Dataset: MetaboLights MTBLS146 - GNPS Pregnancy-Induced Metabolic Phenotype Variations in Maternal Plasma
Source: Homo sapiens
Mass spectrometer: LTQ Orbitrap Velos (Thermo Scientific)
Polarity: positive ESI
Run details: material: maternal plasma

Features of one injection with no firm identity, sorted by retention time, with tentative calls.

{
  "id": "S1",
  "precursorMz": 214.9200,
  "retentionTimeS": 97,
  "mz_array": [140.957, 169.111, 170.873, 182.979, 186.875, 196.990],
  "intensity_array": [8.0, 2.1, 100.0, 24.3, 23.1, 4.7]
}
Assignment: Reads as inorganic or metal-containing ion. (p = 0.65)

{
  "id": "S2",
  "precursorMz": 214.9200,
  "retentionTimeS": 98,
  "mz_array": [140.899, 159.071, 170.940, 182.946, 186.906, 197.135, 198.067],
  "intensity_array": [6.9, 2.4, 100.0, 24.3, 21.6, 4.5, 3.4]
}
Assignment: Reads as inorganic or metal-containing ion. (p = 0.80)

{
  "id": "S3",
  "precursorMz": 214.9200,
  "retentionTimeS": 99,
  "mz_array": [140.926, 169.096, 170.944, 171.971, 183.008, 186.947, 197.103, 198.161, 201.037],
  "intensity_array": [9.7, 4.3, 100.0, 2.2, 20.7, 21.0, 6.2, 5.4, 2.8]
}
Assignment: Reads as inorganic or metal-containing ion. A better scan would help confirm this. (p = 0.78)

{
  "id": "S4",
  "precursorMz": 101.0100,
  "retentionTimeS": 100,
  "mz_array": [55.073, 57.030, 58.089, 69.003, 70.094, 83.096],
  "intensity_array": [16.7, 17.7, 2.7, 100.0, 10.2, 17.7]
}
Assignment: Reads as inorganic or metal-containing ion. A better scan would help confirm this. (p = 0.78)

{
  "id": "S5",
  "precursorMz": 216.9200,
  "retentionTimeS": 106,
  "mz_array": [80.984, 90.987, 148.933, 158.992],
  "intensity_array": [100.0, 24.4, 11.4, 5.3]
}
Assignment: Reads as inorganic or metal-containing ion. A better scan would help confirm this. (p = 0.78)

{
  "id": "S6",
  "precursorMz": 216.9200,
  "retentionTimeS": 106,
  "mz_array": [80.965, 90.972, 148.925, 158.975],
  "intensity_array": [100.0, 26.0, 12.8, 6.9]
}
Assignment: Reads as inorganic or metal-containing ion. (p = 0.80)

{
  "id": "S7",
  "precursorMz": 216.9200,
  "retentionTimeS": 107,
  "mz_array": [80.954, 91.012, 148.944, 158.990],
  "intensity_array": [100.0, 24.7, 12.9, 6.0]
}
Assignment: Reads as inorganic or metal-containing ion. A better scan would help confirm this. (p = 0.78)

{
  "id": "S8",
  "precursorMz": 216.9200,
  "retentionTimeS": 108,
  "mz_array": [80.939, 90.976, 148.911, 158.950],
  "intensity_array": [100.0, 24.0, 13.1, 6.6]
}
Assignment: Reads as inorganic or metal-containing ion. A better scan would help confirm this. (p = 0.78)
